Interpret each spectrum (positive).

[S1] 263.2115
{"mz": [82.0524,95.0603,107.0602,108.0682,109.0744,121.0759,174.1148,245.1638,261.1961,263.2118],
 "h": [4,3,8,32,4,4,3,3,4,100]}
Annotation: Best ion formula, uncertain: C16H27N2O+. Elutes at 5.2 min.
Annotated peaks: 95.0603 C5H7N2+; 107.0602 C6H7N2+; 263.2118 precursor

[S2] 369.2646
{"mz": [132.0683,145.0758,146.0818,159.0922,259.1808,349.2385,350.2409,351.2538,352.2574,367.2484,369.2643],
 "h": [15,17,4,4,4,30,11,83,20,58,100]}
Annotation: Mass differences fit H2O to 351.2538. Formula candidates: C22H33N4O+ 0.51. The first would be C22H32N4O as [M+H]+. Under C22H33N4O+: main product ions: 351.2538 C22H31N4+, 259.1808 C16H23N2O+. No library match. Elutes at 5.2 min.

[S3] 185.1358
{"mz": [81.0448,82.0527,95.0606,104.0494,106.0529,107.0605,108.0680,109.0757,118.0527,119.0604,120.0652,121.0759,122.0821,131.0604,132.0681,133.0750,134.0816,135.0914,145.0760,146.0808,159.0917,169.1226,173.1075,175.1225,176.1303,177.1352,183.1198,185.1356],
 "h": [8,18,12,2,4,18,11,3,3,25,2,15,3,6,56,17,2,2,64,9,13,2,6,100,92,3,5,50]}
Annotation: No formula scored well. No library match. Elutes at 5.1 min.

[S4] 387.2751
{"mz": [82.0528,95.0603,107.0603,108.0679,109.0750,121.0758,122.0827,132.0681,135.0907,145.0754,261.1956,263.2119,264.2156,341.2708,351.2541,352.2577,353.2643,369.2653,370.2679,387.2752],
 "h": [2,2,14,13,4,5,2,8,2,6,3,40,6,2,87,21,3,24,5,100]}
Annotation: Best ion formula, uncertain: C22H35N4O2+. Elutes at 5.2 min.
Annotated peaks: 107.0603 C6H7N2+; 109.0750 C6H9N2+; 263.2119 C16H27N2O+; 351.2541 C22H31N4+; 369.2653 C22H33N4O+; 387.2752 precursor

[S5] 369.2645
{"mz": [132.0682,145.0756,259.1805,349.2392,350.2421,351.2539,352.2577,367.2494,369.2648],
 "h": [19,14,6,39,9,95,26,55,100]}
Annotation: Mass differences fit H2O to 351.2539. Formula candidates: C21H37O5+ 0.74; C22H33N4O+ 0.23. The first would be C21H36O5 as [M+H]+. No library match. Elutes at 5.2 min.

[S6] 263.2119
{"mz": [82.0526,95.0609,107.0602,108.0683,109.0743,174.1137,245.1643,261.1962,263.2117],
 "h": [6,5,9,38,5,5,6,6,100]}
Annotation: Best ion formula, uncertain: C16H27N2O+. Elutes at 5.2 min.
Annotated peaks: 95.0609 C5H7N2+; 107.0602 C6H7N2+; 263.2117 precursor

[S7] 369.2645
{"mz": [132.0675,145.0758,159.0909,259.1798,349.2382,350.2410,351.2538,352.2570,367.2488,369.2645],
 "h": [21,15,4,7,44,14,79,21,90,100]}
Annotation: Mass differences fit H2O to 351.2538. Formula candidates: C22H33N4O+ 0.52. The first would be C22H32N4O as [M+H]+. Under C22H33N4O+: fragment formulas: 351.2538 C22H31N4+, 259.1798 C16H23N2O+. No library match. Elutes at 5.1 min.

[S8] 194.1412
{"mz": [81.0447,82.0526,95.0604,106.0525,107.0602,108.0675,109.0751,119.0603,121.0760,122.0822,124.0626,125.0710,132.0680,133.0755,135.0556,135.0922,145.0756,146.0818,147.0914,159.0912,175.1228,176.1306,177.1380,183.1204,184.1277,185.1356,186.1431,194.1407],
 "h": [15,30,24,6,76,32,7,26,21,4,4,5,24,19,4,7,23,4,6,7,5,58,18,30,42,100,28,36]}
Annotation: Mass differences fit H2O to 176.1306. Fragments with one fitting formula: 95.0604 C5H7N2+, 81.0447 C4H5N2+. No formula scored well. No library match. Elutes at 5.1 min.

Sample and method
Sample origin: Spongionella (sponge)
Material: frozen sponge tissue
Method: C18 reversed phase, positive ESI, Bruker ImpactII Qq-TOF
Setting: Solomon Islands
Extract: dichloromethane-methanol (1:1)
Study: Mass spec data for marine sponges of disparate phylogeny
Accession: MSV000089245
